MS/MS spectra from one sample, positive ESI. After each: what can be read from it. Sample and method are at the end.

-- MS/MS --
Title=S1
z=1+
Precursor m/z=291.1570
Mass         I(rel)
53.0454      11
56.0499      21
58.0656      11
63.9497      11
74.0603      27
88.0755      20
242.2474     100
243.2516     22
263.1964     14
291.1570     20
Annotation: By mass alone: 88.0755 C4H10NO+, 74.0603 C3H8NO+, 58.0656 C3H8N+, 56.0499 C3H6N+. Elutes at 5.0 min.

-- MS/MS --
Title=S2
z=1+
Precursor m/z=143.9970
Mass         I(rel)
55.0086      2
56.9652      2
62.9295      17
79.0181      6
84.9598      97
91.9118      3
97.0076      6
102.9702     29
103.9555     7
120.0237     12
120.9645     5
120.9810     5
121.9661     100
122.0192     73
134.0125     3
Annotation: Reads as inorganic or metal-containing ion. This scan alone may not settle the call. Confidence 0.78. Elutes at 4.9 min.

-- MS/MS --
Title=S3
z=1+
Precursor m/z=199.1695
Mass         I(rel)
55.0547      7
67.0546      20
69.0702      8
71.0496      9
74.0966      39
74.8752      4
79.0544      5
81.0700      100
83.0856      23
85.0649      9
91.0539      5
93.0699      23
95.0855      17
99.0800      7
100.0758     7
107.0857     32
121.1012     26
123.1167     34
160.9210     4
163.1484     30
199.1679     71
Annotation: Likely formula C12H22O2 ([M+H]+, ion C12H23O2+). Confidence 0.87. Elutes at 4.9 min.
Assigned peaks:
55.0547: C4H7+
67.0546: C5H7+
69.0702: C5H9+
71.0496: C4H7O+
79.0544: C6H7+
81.0700: C6H9+
83.0856: C6H11+
85.0649: C5H9O+
91.0539: C7H7+
93.0699: C7H9+
95.0855: C7H11+
99.0800: C6H11O+
107.0857: C8H11+
121.1012: C9H13+
123.1167: C9H15+
163.1484: C12H19+
199.1679: C12H23O2+ precursor

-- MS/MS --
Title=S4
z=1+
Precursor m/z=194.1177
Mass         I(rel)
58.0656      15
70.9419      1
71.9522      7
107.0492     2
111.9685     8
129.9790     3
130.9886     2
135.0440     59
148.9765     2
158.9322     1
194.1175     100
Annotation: Tentatively (4-carboxyphenyl)methyl-trimethylazanium, C[N+](C)(C)Cc1ccc(C(=O)O)cc1 (C11H16NO2, [M]+). Confidence 0.57. Elutes at 5.2 min.
Assigned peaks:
58.0656: C3H8N+
135.0440: C8H7O2+
194.1175: C11H16NO2+ precursor
Candidates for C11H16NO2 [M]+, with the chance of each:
57% (4-carboxyphenyl)methyl-trimethylazanium, C[N+](C)(C)Cc1ccc(C(=O)O)cc1
6% (3-carboxyphenyl)methyl-trimethylazanium, C[N+](C)(C)Cc1cccc(C(=O)O)c1
37% not listed

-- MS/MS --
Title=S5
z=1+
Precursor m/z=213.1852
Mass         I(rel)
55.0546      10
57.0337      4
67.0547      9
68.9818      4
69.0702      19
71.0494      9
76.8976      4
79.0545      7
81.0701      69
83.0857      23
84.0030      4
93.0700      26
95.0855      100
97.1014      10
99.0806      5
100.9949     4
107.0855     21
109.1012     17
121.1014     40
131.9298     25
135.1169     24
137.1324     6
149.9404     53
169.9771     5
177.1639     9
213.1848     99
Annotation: Likely formula C13H24O2 ([M+H]+, ion C13H25O2+). Confidence 0.86. Elutes at 5.4 min.
Assigned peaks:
55.0546: C4H7+
57.0337: C3H5O+
67.0547: C5H7+
69.0702: C5H9+
71.0494: C4H7O+
79.0545: C6H7+
81.0701: C6H9+
83.0857: C6H11+
93.0700: C7H9+
95.0855: C7H11+
97.1014: C7H13+
99.0806: C6H11O+
107.0855: C8H11+
109.1012: C8H13+
135.1169: C10H15+
137.1324: C10H17+
177.1639: C13H21+
213.1848: C13H25O2+ precursor

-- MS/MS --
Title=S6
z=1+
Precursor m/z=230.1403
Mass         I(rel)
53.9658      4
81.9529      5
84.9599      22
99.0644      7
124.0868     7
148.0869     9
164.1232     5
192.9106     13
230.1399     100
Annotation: By mass alone: 148.0869 C8H10N3+, 124.0868 C6H10N3+. Elutes at 5.3 min.

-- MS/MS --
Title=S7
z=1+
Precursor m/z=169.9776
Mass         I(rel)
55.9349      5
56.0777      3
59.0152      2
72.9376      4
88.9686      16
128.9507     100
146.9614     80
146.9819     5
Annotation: Reads as inorganic or metal-containing ion. Confidence 0.80. Elutes at 4.9 min.

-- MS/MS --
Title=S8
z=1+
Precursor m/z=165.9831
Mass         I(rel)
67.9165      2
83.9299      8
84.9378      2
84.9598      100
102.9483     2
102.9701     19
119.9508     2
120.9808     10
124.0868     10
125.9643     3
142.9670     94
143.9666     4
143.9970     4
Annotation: Reads as inorganic or metal-containing ion. Confidence 0.80. Elutes at 4.8 min.

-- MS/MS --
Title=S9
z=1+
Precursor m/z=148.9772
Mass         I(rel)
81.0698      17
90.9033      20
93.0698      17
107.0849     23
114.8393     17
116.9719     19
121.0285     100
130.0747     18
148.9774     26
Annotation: Likely iron adduct ion: FeC2H7NO3+. This scan alone may not settle the call. Confidence 0.92. Elutes at 5.4 min.

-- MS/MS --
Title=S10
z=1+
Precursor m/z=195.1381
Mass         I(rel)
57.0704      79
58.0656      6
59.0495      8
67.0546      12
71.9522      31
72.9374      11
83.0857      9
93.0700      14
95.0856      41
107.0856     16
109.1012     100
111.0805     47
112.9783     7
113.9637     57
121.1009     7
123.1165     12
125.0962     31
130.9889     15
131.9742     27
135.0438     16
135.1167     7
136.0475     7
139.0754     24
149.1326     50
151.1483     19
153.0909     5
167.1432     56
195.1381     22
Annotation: Likely formula C12H18O2 ([M+H]+, ion C12H19O2+). Confidence 0.73. Elutes at 4.8 min.
Assigned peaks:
57.0704: C4H9+
59.0495: C3H7O+
67.0546: C5H7+
83.0857: C6H11+
93.0700: C7H9+
95.0856: C7H11+
107.0856: C8H11+
109.1012: C8H13+
111.0805: C7H11O+
121.1009: C9H13+
123.1165: C9H15+
125.0962: C8H13O+
135.1167: C10H15+
139.0754: C8H11O2+
149.1326: C11H17+
151.1483: C11H19+
153.0909: C9H13O2+
167.1432: C11H19O+
195.1381: C12H19O2+ precursor

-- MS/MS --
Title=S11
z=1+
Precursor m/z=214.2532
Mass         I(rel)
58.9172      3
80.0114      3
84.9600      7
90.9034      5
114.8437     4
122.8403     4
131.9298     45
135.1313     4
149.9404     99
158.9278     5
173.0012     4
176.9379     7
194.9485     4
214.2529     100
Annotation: Tentative composition C14H32N+. Much of the strong signal is not assigned to this ion. Elutes at 5.4 min.

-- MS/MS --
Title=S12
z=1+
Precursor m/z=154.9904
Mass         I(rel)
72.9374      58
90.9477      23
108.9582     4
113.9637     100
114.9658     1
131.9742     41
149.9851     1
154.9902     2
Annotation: Reads as inorganic or metal-containing ion. Confidence 0.80. Elutes at 5.3 min.

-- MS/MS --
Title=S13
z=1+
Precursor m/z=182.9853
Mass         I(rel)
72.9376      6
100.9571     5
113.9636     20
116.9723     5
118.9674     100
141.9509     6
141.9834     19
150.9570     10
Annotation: Reads as inorganic or metal-containing ion. Confidence 0.80. Elutes at 5.3 min.

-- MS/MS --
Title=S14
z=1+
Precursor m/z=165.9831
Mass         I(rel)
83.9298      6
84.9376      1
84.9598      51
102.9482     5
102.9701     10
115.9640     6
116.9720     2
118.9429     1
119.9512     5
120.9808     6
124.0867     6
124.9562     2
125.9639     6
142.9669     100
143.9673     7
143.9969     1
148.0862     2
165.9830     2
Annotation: Reads as inorganic or metal-containing ion. Confidence 0.80. Elutes at 5.3 min.

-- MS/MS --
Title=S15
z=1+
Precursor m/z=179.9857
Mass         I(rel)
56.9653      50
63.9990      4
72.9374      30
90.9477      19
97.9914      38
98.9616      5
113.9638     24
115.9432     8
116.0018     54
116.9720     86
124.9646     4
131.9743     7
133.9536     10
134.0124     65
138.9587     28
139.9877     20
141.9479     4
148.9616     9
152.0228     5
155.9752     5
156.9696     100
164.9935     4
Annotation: Reads as inorganic or metal-containing ion. Confidence 0.80. Elutes at 5.2 min.

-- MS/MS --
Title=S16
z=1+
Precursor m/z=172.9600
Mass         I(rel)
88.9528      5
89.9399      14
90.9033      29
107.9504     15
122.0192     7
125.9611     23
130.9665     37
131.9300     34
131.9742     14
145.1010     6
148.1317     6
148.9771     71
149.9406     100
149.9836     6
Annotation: Reads as inorganic or metal-containing ion. Confidence 0.80. Elutes at 4.9 min.

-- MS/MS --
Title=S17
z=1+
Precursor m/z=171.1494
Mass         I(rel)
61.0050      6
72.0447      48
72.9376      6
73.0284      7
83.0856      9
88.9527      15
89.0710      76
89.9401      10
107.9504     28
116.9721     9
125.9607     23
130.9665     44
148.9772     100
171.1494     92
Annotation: Tentative composition C9H19N2O+. Elutes at 4.8 min.

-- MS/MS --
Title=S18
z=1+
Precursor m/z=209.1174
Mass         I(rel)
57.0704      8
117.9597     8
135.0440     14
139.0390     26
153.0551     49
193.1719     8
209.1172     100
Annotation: Likely formula C12H16O3 ([M+H]+, ion C12H17O3+). Confidence 0.72. Elutes at 5.2 min.
Assigned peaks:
57.0704: C4H9+
135.0440: C8H7O2+
139.0390: C7H7O3+
153.0551: C8H9O3+
209.1172: C12H17O3+ precursor

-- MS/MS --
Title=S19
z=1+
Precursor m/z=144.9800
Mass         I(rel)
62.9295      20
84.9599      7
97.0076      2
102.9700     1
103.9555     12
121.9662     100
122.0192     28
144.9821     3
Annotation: Reads as inorganic or metal-containing ion. Confidence 0.80. Elutes at 5.4 min.

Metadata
Source: Mus musculus
Acquired on: Q Exactive
Latitude and longitude as deposited: 40.10 N, 107.25 W
Strain: C57BL/6N
Social defeat: no (home cage control)
Setting: chronic disruption of rhythms
Material: blood plasma
Time: day 64
Method: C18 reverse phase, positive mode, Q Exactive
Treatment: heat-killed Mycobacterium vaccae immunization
Project: ONR Primary - plasma
Tags: GNPS, sleep, metabolomics
Repository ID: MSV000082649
